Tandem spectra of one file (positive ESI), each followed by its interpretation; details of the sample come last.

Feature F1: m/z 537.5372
282.278: 100% C18H36NO+
537.536: 96% precursor
299.306: 49% C18H39N2O+
281.297: 37% C18H37N2+
283.282: 25%
300.316: 16%
489.803: 8%
535.411: 6%
535.386: 6%
426.794: 6%
310.311: 5% C20H40NO+
534.378: 4%
169.189: 3%
281.257: 3%
197.075: 3%
491.851: 3%
206.133: 2%
284.288: 2%
435.224: 2%
534.879: 2%
116.110: 2%
282.046: 2%
474.288: 2%
177.100: 2%
281.183: 2%
285.279: 2%
117.085: 2%
193.100: 2%
What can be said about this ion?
[M+H]+ of C34H68N2O2; a weak lead is N-[2-(hexadecanoylamino)ethyl]hexadecanamide, CCCCCCCCCCCCCCCC(=O)NCCNC(=O)CCCCCCCCCCCCCCC or something close to it. Likely class: Fatty Acyls. A better scan would help confirm this. Confidence 0.63. It comes off at 6.0 min.
Ranked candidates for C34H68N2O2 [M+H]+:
  63% N-[2-(hexadecanoylamino)ethyl]hexadecanamide, CCCCCCCCCCCCCCCC(=O)NCCNC(=O)CCCCCCCCCCCCCCC
  37% something else

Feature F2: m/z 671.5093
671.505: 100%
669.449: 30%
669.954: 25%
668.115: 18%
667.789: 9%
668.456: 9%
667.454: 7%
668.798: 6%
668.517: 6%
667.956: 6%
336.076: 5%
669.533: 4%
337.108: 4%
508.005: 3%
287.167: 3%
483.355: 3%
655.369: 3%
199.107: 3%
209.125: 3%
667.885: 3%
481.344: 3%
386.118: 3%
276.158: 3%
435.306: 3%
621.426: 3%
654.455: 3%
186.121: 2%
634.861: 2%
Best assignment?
Reads as inorganic or metal-containing ion. A better scan would help confirm this. Confidence 0.71. It comes off at 5.7 min.

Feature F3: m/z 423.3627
423.362: 100% precursor
327.268: 78% C23H35O+ loss of C7H12
219.172: 31% C15H23O+
339.270: 26% C24H35O+ loss of C6H12
328.272: 22%
217.195: 17% C16H25+
205.194: 15% C15H25+
175.148: 14% C13H19+
121.099: 13% C9H13+
193.157: 12% C13H21O+
203.176: 10%
201.163: 10% C15H21+
133.101: 10% C10H13+
245.226: 9% C18H29+
137.127: 9%
271.241: 9% C20H31+
421.227: 8%
313.248: 8% C22H33O+
232.180: 7%
149.135: 7%
163.146: 6% C12H19+
217.161: 6%
189.161: 6%
180.989: 6%
81.064: 6%
191.168: 6%
245.192: 6%
189.126: 6% C13H17O+
Which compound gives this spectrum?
Ion C30H47O+, likely [M+H]+ of C30H46O; structure open. Confidence 0.81. It comes off at 6.0 min.

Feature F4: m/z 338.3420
338.342: 100% precursor
321.317: 25% C22H41O+ loss of NH3
303.306: 13% C22H39+ loss of H2O + NH3
322.317: 7%
254.251: 6%
135.113: 6%
128.105: 6% C7H14NO+
125.129: 5%
97.098: 5%
123.113: 4%
125.089: 4%
81.063: 4%
212.202: 4% C13H26NO+
149.132: 4% C11H17+
156.134: 4%
142.121: 4% C8H16NO+
153.120: 4%
304.308: 3%
282.280: 3% C18H36NO+ loss of C4H8
296.297: 3%
83.080: 3%
191.173: 3%
240.230: 3% C15H30NO+ loss of C7H14
226.217: 3% C14H28NO+
121.099: 3%
170.153: 3% C10H20NO+
114.090: 3% C6H12NO+
111.077: 3%
Annotation?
Probably FA 22:1 amide, C22H43NO, as [M+H]+. Confidence 0.89. It comes off at 5.9 min.

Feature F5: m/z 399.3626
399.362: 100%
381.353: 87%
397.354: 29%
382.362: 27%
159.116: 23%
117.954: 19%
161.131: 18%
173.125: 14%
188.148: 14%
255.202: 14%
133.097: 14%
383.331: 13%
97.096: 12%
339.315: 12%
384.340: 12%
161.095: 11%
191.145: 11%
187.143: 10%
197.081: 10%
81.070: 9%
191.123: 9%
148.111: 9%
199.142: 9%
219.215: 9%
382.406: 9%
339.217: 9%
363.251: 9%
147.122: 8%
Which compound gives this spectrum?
Best ion formula, uncertain: C28H47O+. It comes off at 5.8 min.

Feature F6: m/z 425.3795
425.377: 100% precursor
407.368: 52% C30H47+ loss of H2O
245.225: 28% C18H29+
205.194: 25% C15H25+
203.178: 21% C15H23+
231.209: 21% C17H27+
135.113: 16%
189.163: 16% C14H21+
271.239: 14% C20H31+
109.096: 13%
191.180: 13% C14H23+
123.113: 13%
175.146: 12% C13H19+
180.985: 11%
177.158: 10%
81.064: 10%
285.257: 10% C21H33+
201.162: 10% C15H21+
259.239: 10% C19H31+
411.364: 9% C29H47O+ loss of CH2
246.224: 9%
408.377: 9%
423.352: 9%
217.195: 8% C16H25+
198.999: 8%
161.128: 8%
247.199: 8%
179.178: 8% C13H23+
Which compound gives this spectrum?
Ion C30H49O+, likely [M+H]+ of C30H48O; structure open. Confidence 0.84. It comes off at 5.8 min.

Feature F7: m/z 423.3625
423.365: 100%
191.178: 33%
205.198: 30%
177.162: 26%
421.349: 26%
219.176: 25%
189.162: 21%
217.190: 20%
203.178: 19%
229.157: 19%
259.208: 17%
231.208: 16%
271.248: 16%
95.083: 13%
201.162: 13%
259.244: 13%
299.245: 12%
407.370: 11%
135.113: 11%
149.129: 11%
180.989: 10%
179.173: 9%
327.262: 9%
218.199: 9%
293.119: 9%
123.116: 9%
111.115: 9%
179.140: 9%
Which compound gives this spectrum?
Best ion formula, uncertain: C30H47O+. It comes off at 5.9 min.

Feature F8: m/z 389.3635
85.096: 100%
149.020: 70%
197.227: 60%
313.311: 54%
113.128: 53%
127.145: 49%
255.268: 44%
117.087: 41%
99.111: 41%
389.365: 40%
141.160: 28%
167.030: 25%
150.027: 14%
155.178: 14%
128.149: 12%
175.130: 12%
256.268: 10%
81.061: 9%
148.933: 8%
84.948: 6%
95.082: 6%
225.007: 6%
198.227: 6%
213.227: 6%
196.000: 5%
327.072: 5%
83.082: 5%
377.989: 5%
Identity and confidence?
Best ion formula, uncertain: C23H49O4+. Some main peaks are unassigned, so the spectrum may be mixed. It comes off at 5.9 min.

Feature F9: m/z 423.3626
423.363: 100% precursor
327.268: 66% C23H35O+ loss of C7H12
339.267: 20% C24H35O+ loss of C6H12
219.173: 19% C15H23O+
217.194: 13% C16H25+
328.271: 13%
205.194: 12% C15H25+
121.097: 12%
133.098: 9%
201.163: 9% C15H21+
203.177: 9% C15H23+
149.130: 8%
231.212: 7% C17H27+
147.114: 7%
161.129: 7%
193.157: 7% C13H21O+
175.144: 7%
135.113: 7%
95.081: 7%
259.206: 6% C18H27O+
271.241: 6% C20H31+
109.097: 6%
313.255: 6% C22H33O+
107.081: 6%
189.163: 6% C14H21+
245.189: 5% C17H25O+
405.352: 5% C30H45+ loss of H2O
340.273: 5%
What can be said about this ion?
Ion C30H47O+, likely [M+H]+ of C30H46O; structure open. Confidence 0.85. It comes off at 6.0 min.

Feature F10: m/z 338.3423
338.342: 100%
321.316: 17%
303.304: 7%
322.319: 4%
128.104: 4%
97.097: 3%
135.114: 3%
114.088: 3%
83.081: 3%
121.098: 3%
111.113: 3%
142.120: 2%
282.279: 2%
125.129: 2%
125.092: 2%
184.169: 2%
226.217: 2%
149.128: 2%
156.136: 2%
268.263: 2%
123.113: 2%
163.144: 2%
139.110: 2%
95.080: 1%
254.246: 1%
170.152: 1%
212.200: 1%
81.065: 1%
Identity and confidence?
The ion is C22H44NO+. A better scan would help confirm this. It comes off at 5.9 min.

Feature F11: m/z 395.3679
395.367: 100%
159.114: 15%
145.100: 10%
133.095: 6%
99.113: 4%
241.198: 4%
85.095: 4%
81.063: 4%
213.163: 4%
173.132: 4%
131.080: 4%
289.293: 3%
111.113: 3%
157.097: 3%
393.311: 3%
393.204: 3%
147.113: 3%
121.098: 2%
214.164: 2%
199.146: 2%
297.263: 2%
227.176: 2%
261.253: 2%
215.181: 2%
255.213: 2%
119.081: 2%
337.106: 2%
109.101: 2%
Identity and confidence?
Best ion formula, uncertain: C29H47+. A better scan would help confirm this. It comes off at 6.0 min.

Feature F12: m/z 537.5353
282.280: 100% C18H36NO+
537.535: 61% precursor
299.307: 39% C18H39N2O+
283.284: 26%
281.298: 21%
300.309: 15%
535.400: 6%
489.802: 5%
534.388: 3%
221.142: 3%
367.178: 3%
353.203: 2%
408.783: 2%
Best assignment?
[M+H]+ of C34H68N2O2; a weak lead is N-[2-(hexadecanoylamino)ethyl]hexadecanamide, CCCCCCCCCCCCCCCC(=O)NCCNC(=O)CCCCCCCCCCCCCCC or something close to it. Likely class: Fatty Acyls. A better scan would help confirm this. Confidence 0.63. It comes off at 6.0 min.
Ranked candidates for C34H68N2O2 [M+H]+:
  63% N-[2-(hexadecanoylamino)ethyl]hexadecanamide, CCCCCCCCCCCCCCCC(=O)NCCNC(=O)CCCCCCCCCCCCCCC
  37% something else

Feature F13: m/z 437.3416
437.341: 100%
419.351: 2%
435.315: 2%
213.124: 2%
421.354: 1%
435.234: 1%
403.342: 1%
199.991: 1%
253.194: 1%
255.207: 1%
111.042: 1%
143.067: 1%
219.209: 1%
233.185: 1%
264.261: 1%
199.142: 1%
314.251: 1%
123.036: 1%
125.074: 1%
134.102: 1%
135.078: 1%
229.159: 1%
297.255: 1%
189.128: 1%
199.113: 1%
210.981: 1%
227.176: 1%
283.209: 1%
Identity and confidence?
Best ion formula, uncertain: C30H45O2+. A better scan would help confirm this. It comes off at 5.7 min.

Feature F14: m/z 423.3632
423.362: 100% precursor
327.269: 60% C23H35O+ loss of C7H12
339.269: 22% C24H35O+ loss of C6H12
219.173: 20% C15H23O+
205.194: 14% C15H25+
328.270: 12%
121.099: 11%
217.194: 8% C16H25+
161.130: 8% C12H17+
313.253: 7% C22H33O+
193.158: 7% C13H21O+
231.173: 7% C16H23O+
175.146: 7% C13H19+
259.207: 6% C18H27O+
137.129: 6%
203.177: 6% C15H23+
147.115: 6% C11H15+
109.098: 6%
191.178: 6% C14H23+
285.219: 5% C20H29O+
133.096: 5%
95.081: 5%
245.188: 5% C17H25O+
271.244: 5% C20H31+
231.211: 4% C17H27+
245.225: 4% C18H29+
220.179: 4%
205.156: 4% C14H21O+
Best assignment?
Ion C30H47O+, likely [M+H]+ of C30H46O; structure open. Confidence 0.84. It comes off at 6.0 min.

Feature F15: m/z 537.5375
282.279: 100% C18H36NO+
537.536: 87% precursor
299.306: 60% C18H39N2O+
281.296: 30% C18H37N2+
300.310: 22%
283.280: 17%
535.396: 8%
461.278: 6%
489.799: 4%
471.797: 4%
520.529: 3%
237.137: 3%
239.207: 3%
189.979: 3%
427.812: 3%
282.003: 2%
321.113: 2%
269.211: 2%
479.533: 2%
535.330: 2%
188.093: 2%
Identity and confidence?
[M+H]+ of C34H68N2O2; a weak lead is N-[2-(hexadecanoylamino)ethyl]hexadecanamide, CCCCCCCCCCCCCCCC(=O)NCCNC(=O)CCCCCCCCCCCCCCC or something close to it. Likely class: Fatty Acyls. Confidence 0.65. It comes off at 6.0 min.
Ranked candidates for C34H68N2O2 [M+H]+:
  65% N-[2-(hexadecanoylamino)ethyl]hexadecanamide, CCCCCCCCCCCCCCCC(=O)NCCNC(=O)CCCCCCCCCCCCCCC
  35% something else

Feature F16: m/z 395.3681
395.367: 100% precursor
159.115: 12% C12H15+
145.097: 8%
147.115: 6% C11H15+
173.130: 6% C13H17+
133.098: 5%
81.065: 5%
255.211: 4% C19H27+
161.128: 3%
157.098: 3%
213.163: 3% C16H21+
275.273: 3% C20H35+
241.198: 2%
131.082: 2%
289.290: 2% C21H37+
199.146: 2% C15H19+
185.131: 2% C14H17+
165.161: 2% C12H21+
109.098: 2%
105.066: 2%
187.146: 2% C14H19+
107.080: 2%
85.096: 2%
287.273: 2% C21H35+
111.114: 2%
123.113: 1%
121.097: 1%
227.180: 1% C17H23+
What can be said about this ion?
Best ion formula, uncertain: C29H47+. Likely class: Steroids and steroid derivatives. Confidence 0.88. It comes off at 6.0 min.
Ranked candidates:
  19% Ikshusterol, CCC(CCC(C)C1CCC2C3C(O)C=C4CC(O)CCC4(C)C3CCC12C)C(C)C as [M+H-2H2O]+
  4% Stigmast-4-ene-3,6-diol, CCC(CCC(C)C1CCC2C3CC(O)C4=CC(O)CCC4(C)C3CCC12C)C(C)C as [M+H-2H2O]+
  4% CCC(CCC(C)C1CCC2C3C=CC4=CC=CCC4(C)C3CCC12C)C(C)C as [M+H]+
  73% something else

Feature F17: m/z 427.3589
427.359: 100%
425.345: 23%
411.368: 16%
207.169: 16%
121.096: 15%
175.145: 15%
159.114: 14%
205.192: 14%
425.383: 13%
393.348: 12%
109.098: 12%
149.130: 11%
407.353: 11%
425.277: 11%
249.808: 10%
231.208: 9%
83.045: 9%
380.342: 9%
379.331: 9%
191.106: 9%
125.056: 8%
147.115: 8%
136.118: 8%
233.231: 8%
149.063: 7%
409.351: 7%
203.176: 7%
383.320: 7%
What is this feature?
The ion is C29H47O2+. A better scan would help confirm this. It comes off at 5.7 min.

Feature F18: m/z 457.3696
439.357: 100% C30H47O2+ loss of H2O
457.366: 36% precursor
440.362: 15%
455.357: 11%
109.093: 11%
301.250: 10% C21H33O+
193.121: 10% C12H17O2+
249.183: 10% C16H25O2+
176.114: 9%
411.363: 8% C29H47O+ loss of CH2O2
315.204: 8%
147.103: 8%
219.181: 8%
221.089: 8%
439.059: 7%
443.344: 7%
161.099: 7%
235.173: 7%
149.117: 7% C7H17O3+
189.178: 7%
315.232: 7% C21H31O2+
122.066: 6%
171.113: 6%
455.225: 6%
301.220: 6%
413.738: 6%
163.137: 6%
412.364: 6%
What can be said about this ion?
Best ion formula, uncertain: C30H49O3+. Confidence 0.82. It comes off at 5.8 min.

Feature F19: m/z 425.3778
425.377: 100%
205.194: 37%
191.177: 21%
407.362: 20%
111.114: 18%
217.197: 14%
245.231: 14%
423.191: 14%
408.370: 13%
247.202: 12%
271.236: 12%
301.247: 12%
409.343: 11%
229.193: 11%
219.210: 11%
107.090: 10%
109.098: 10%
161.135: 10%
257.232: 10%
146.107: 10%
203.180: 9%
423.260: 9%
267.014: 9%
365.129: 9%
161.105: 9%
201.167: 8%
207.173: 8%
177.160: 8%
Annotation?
Best ion formula, uncertain: C30H49O+. It comes off at 5.9 min.

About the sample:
Organism: Homo sapiens
Mass spectrometer: maXis
Study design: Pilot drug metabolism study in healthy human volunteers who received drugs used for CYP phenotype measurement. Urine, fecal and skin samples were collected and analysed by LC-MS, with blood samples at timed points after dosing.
Run details: material: skin; clinical group: healthy
Title: DrugMetabolism
MassIVE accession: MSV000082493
